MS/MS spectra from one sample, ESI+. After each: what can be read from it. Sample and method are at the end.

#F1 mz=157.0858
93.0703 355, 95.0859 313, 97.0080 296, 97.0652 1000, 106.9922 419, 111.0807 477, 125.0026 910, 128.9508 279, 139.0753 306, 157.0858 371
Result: Losses from the precursor: H2O to 139.0753, CH2O2 to 111.0807, C2H4O2 to 97.0652, CH2O2 + H2O to 93.0703. Main product ions: 111.0807 C7H11O+, 97.0652 C6H9O+. C8H13O3+; most likely C8H12O3 as [M+H]+. No structure assigned. RT 1.3 min.

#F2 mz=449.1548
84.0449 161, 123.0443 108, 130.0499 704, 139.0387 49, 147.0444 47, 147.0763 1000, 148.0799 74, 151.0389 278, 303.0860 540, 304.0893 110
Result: C21H25N2O9+; most likely C21H24N2O9 as [M+H]+. No structure assigned. RT 1.3 min.
Possible structures for C21H24N2O9 [M+H]+ (probability): 0.15 NC(=O)CCC(NCc1c(O)cc(O)c2c1OC(c1ccc(O)c(O)c1)C(O)C2)C(=O)O (in silico); 0.85 something else

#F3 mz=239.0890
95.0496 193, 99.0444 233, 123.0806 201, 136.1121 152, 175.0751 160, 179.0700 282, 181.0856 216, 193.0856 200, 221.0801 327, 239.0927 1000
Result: Tentative composition C12H15O5+. RT 1.3 min.

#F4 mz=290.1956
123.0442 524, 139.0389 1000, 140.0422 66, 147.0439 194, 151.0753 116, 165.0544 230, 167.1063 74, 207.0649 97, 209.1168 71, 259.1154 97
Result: Tentative composition C14H28NO5+. This scan alone may not settle the call. RT 1.3 min.

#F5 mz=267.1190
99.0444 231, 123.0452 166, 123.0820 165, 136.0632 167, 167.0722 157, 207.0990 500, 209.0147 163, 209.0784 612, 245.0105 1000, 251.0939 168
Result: Losses from the precursor: C2H4O2 to 207.0990. Low-mass fragments fit 99.0444 C5H7O2+. No formula scored well. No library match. RT 1.3 min.

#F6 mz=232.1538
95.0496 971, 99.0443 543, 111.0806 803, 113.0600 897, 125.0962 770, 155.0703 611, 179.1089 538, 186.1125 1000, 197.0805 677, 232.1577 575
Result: Losses from the precursor: C2H6O to 186.1125. Candidate ion formulas, none certain: C11H22NO4+, score 0.71. Top candidate: [M+H]+ of C11H21NO4. Assuming C11H22NO4+: fragment formulas: 186.1125 C9H16NO3+, 155.0703 C8H11O3+, 113.0600 C6H9O2+, 111.0806 C7H11O+, 99.0443 C5H7O2+, 95.0496 C6H7O+. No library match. RT 1.3 min.

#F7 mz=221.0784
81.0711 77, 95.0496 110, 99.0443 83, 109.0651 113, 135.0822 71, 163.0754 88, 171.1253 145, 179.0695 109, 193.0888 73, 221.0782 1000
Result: Assigned ions: 109.0651 C7H9O+, 95.0496 C6H7O+. C10H14NaO4+; most likely C10H14O4 as [M+Na]+. No structure assigned. RT 1.3 min.

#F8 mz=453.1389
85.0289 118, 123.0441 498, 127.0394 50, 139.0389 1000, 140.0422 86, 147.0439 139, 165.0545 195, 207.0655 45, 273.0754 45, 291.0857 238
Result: Losses from the precursor: C6H10O5 to 291.0857. Main product ions: 291.0857 C15H15O6+, 165.0545 C9H9O3+, 147.0439 C9H7O2+, 139.0389 C7H7O3+, 123.0441 C7H7O2+, 85.0289 C4H5O2+. [M+H]+ of C21H24O11; a weak lead is Catechin 7-O-glucopyranoside, OCC1OC(Oc2cc(O)c3c(c2)OC(c2ccc(O)c(O)c2)C(O)C3)C(O)C(O)C1O or something close to it. Class: Flavonoids. RT 1.4 min.
Possible structures for C21H24O11 [M+H]+ (probability): 0.50 Catechin 7-O-glucopyranoside, OCC1OC(Oc2cc(O)c3c(c2)OC(c2ccc(O)c(O)c2)C(O)C3)C(O)C(O)C1O; 0.17 Catechin-5-O-glucoside, OCC1OC(Oc2cc(O)cc3c2CC(O)C(c2ccc(O)c(O)c2)O3)C(O)C(O)C1O; 0.07 Catechin 4'-O-glucopyranoside, OCC1OC(Oc2ccc(C3Oc4cc(O)cc(O)c4CC3O)cc2O)C(O)C(O)C1O; 0.05 Catechin 3'-glucoside, OCC1OC(Oc2cc(C3Oc4cc(O)cc(O)c4CC3O)ccc2O)C(O)C(O)C1O; 0.21 something else

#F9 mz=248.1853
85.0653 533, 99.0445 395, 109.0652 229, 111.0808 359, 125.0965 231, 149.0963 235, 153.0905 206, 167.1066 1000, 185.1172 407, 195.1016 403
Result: Peaks explained: 167.1066 C10H15O2+, 85.0653 C5H9O+. C12H26NO4+; most likely C12H22O4 as [M+NH4]+. No structure assigned. RT 1.4 min.

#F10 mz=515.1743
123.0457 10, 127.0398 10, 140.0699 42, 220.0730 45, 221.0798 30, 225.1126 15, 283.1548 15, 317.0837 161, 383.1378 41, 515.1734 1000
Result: Tentative composition C21H32NaO13+. This scan alone may not settle the call. RT 1.4 min.
Possible structures for C21H32O13 [M+Na]+ (probability): 0.20 COc1cc(COC2OC(COC3OCC(O)(CO)C3O)C(O)C(O)C2O)cc(OC)c1OC; 0.80 something else

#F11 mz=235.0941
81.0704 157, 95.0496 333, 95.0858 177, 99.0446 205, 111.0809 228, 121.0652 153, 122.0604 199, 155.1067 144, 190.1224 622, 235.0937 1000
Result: Low-mass fragments fit 111.0809 C7H11O+, 99.0446 C5H7O2+, 95.0496 C6H7O+. No formula scored well. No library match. RT 1.4 min.

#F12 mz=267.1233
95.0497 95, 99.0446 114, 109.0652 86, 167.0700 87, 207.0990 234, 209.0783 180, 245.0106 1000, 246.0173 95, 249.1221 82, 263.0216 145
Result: Low-mass fragments fit 109.0652 C7H9O+, 99.0446 C5H7O2+, 95.0497 C6H7O+. No formula scored well. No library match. RT 1.4 min.

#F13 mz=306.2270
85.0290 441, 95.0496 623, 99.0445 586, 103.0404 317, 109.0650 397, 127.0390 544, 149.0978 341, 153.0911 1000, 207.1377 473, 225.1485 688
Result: Fragments: 225.1485 C13H21O3+, 127.0390 C6H7O3+, 99.0445 C5H7O2+, 95.0496 C6H7O+. Tentative composition C15H32NO5+. RT 1.4 min.

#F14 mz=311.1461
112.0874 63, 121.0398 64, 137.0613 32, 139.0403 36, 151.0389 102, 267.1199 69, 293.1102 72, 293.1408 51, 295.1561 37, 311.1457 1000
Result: Tentative composition C14H24NaO6+. RT 1.4 min.

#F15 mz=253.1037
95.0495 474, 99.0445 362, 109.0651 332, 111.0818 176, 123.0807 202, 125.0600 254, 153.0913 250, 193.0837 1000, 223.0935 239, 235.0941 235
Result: Losses from the precursor: H2O to 235.0941, CH2O to 223.0935, C2H4O2 to 193.0837. Low-mass fragments fit 109.0651 C7H9O+, 99.0445 C5H7O2+, 95.0495 C6H7O+. No formula scored well. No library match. RT 1.4 min.

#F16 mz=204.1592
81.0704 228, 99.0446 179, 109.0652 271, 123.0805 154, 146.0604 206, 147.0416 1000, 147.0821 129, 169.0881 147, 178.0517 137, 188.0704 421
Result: Fragments: 109.0652 C7H9O+, 81.0704 C6H9+. Tentative composition C10H22NO3+. Some main peaks are unassigned, so the spectrum may be mixed. RT 1.5 min.

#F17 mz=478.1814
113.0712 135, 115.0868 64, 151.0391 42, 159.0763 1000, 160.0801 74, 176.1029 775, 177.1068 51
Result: Low-mass fragments fit 159.0763 C6H11N2O3+, 115.0868 C5H11N2O+, 113.0712 C5H9N2O+. No formula scored well. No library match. RT 1.5 min.

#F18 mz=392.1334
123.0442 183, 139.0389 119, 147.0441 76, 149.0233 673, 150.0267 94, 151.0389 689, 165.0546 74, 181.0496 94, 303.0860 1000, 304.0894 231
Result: C19H22NO8+; most likely C19H18O8 as [M+NH4]+. No structure assigned. RT 1.5 min.

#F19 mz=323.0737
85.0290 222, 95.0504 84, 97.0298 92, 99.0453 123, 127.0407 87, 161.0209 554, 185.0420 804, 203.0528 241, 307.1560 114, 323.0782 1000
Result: Losses from the precursor: C6H10O5 to 161.0209. Low-mass fragments fit 85.0290 C4H5O2+. No formula scored well. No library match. RT 1.5 min.

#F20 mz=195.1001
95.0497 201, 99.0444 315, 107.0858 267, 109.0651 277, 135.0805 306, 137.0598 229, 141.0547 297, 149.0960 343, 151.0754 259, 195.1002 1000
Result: Low-mass fragments fit 109.0651 C7H9O+, 107.0858 C8H11+, 99.0444 C5H7O2+. No formula scored well. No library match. RT 1.5 min.

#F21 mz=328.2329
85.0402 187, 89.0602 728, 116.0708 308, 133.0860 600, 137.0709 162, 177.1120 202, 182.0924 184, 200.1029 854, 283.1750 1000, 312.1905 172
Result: Losses from the precursor: C2H7N to 283.1750. Tentative composition C14H34NO7+. Class: Organooxygen compounds. This scan alone may not settle the call. RT 1.6 min.

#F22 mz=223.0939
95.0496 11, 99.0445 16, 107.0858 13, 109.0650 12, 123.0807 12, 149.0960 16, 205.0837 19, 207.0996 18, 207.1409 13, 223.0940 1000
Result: Losses from the precursor: H2O to 205.0837. Peaks explained: 205.0837 C10H14NaO3+, 99.0445 C5H7O2+. C10H16NaO4+; most likely C10H16O4 as [M+Na]+. No structure assigned. RT 1.6 min.

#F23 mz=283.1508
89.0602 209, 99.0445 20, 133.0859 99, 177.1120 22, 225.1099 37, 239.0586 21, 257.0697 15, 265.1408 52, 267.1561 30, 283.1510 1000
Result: Losses from the precursor: H2O to 265.1408. Tentative composition C13H24NaO5+. This scan alone may not settle the call. RT 1.6 min.

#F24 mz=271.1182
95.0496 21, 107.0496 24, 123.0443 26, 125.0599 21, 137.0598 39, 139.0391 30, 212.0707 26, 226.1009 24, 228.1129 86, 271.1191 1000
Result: Losses from the precursor: HNCO to 228.1129, C6H10O4 to 125.0599. Low-mass fragments fit 123.0443 C7H7O2+, 107.0496 C7H7O+, 95.0496 C6H7O+. No formula scored well. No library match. RT 1.6 min.

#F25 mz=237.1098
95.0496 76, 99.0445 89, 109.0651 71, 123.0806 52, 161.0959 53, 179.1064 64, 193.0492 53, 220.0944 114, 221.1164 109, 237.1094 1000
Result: C11H18NaO4+; most likely C11H18O4 as [M+Na]+. No structure assigned. This scan alone may not settle the call. RT 1.6 min.

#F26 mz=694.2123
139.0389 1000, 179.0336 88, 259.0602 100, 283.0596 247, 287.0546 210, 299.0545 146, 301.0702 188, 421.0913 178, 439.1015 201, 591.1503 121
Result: Candidate ion formulas, none certain: C35H36NO14+, score 0.44. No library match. RT 1.6 min.

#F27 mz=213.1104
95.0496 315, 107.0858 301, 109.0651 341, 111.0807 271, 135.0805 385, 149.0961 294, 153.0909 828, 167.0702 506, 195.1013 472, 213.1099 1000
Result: Losses from the precursor: H2O to 195.1013. Tentative composition C9H18NaO4+. This spectrum alone may not be enough to confirm it. RT 1.6 min.

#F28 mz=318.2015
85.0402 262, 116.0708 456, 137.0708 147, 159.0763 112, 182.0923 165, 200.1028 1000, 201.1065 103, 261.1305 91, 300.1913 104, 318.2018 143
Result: Losses from the precursor: H2O to 300.1913. Main product ions: 200.1028 C8H14N3O3+, 116.0708 C5H10NO2+. Tentative composition C14H28N3O5+. RT 1.7 min.

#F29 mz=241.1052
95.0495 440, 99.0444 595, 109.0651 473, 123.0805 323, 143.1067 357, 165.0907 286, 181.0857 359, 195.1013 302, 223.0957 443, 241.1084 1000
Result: Losses from the precursor: H2O to 223.0957. Peaks explained: 223.0957 C12H15O4+, 181.0857 C10H13O3+, 143.1067 C8H15O2+, 109.0651 C7H9O+, 99.0444 C5H7O2+, 95.0495 C6H7O+. Tentative composition C12H17O5+. RT 1.7 min.

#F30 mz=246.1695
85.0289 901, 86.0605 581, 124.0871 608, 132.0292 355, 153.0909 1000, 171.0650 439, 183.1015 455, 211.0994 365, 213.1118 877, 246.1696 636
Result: Fragment formulas: 183.1015 C10H15O3+, 86.0605 C4H8NO+, 85.0289 C4H5O2+. Tentative composition C12H24NO4+. RT 1.7 min.

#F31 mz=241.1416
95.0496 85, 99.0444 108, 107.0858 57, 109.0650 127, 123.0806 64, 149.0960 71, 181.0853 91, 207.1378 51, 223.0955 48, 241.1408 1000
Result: Tentative composition C11H22NaO4+. This scan alone may not settle the call. RT 1.7 min.

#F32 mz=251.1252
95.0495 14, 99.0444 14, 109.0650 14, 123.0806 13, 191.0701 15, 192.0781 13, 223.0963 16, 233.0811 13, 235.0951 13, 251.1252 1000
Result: Peaks explained: 235.0951 C11H16NaO4+, 109.0650 C7H9O+, 99.0444 C5H7O2+, 95.0495 C6H7O+. C12H20NaO4+; most likely C12H20O4 as [M+Na]+. No structure assigned. RT 1.7 min.

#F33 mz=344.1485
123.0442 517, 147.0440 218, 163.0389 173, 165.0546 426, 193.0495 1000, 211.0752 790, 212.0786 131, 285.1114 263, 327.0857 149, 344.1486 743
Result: Probably not a sample metabolite as such: calcium adduct ion, CaC13H26N3O5+. RT 1.7 min.

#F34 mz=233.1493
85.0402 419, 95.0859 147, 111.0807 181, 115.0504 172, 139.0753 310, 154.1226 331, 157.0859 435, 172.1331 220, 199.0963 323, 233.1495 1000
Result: C10H21N2O4+; most likely C10H20N2O4 as [M+H]+. No structure assigned. RT 1.8 min.

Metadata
Listed for the study as a whole: Homo sapiens, environmental samples
Mass spectrometer: Orbitrap (Q-Exactive)
Study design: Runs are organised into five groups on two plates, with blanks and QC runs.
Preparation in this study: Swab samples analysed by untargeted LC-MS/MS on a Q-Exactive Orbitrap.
Material: swab
Repository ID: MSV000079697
